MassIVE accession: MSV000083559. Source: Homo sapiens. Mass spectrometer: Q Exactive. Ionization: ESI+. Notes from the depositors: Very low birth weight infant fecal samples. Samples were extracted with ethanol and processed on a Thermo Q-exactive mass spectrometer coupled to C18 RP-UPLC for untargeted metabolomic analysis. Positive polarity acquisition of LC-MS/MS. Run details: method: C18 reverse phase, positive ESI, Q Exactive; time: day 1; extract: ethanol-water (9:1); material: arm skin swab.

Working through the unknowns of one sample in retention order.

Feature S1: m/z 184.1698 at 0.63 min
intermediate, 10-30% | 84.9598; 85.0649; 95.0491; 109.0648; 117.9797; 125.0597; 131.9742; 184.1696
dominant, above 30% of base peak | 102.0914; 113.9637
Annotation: C11H22NO+; most likely C11H21NO as [M+H]+. No structure assigned. Some main peaks are unassigned, so the spectrum may be mixed.

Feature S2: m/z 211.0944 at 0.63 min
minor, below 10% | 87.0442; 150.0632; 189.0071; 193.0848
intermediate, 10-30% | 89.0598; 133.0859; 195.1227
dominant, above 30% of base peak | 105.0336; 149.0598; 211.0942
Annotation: Composition C9H16NaO4+; not identified further. Another ion of the same compound would help confirm this.

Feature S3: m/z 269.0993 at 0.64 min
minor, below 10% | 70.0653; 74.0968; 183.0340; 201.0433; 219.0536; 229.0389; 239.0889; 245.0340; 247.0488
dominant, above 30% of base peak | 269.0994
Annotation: Losses from the precursor: CH2O to 239.0889. Low-mass fragments fit 74.0968 C4H12N+, 70.0653 C4H8N+. Commonly read as 70.0653 (proline immonium), though other structures fit.

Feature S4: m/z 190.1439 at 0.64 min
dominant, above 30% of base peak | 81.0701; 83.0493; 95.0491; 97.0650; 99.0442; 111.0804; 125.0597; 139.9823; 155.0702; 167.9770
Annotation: C9H20NO3+; most likely C9H16O3 as [M+NH4]+. No structure assigned.
Annotated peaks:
- 81.0701 = C6H9+ loss of C3H11NO3
- 83.0493 = C5H7O+ loss of C4H13NO2
- 95.0491 = C6H7O+ loss of C3H13NO2
- 97.0650 = C6H9O+ loss of C3H11NO2
- 99.0442 = C5H7O2+ loss of C4H13NO
- 111.0804 = C7H11O+ loss of C2H9NO2

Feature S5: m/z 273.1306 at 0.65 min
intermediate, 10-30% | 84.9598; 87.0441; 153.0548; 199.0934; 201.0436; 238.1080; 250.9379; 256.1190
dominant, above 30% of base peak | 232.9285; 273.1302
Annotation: Ion formula probably C11H22NaO6+. This scan alone may not settle the call.

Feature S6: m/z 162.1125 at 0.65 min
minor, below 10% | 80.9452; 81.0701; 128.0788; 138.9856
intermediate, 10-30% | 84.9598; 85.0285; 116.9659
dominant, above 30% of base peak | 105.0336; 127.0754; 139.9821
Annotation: C7H16NO3+; most likely C7H12O3 as [M+NH4]+. No structure assigned. Some main peaks are unassigned, so the spectrum may be mixed.

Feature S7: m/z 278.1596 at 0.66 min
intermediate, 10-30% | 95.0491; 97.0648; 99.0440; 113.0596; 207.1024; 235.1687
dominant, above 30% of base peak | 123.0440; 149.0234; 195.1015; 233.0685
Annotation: C12H24NO6+; most likely C12H20O6 as [M+NH4]+. No structure assigned.
Annotated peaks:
- 95.0491 = C6H7O+ loss of C6H17NO5
- 97.0648 = C6H9O+ loss of C6H15NO5
- 99.0440 = C5H7O2+ loss of C7H17NO4
- 113.0596 = C6H9O2+ loss of C6H15NO4
- 123.0440 = C7H7O2+ loss of C5H17NO4
- 149.0234 = C8H5O3+ loss of C4H19NO3
- 195.1015 = C11H15O3+ loss of CH9NO3
- 207.1024 = C12H15O3+ loss of H9NO3

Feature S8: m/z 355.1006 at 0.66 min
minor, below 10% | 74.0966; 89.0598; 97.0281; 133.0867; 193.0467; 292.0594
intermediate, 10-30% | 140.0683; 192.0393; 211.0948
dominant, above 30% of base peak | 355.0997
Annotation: Ion formula probably C14H20NaO9+. Class: Organooxygen compounds.
Annotated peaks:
- 89.0598 = C4H9O2+
- 97.0281 = C5H5O2+
- 133.0867 = C6H13O3+
- 192.0393 = C8H9NaO4+•
- 193.0467 = C8H10NaO4+ loss of C6H10O5
- 211.0948 = C9H16NaO4+ loss of C5H4O5
- 355.0997 = C14H20NaO9+ (precursor)
Possible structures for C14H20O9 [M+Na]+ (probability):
- Koaburaside, COc1cc(OC2OC(CO)C(O)C(O)C2O)cc(OC)c1O 18%
- Leonuriside A, COc1cc(O)cc(OC)c1OC1OC(CO)C(O)C(O)C1O 10%
- other 72%
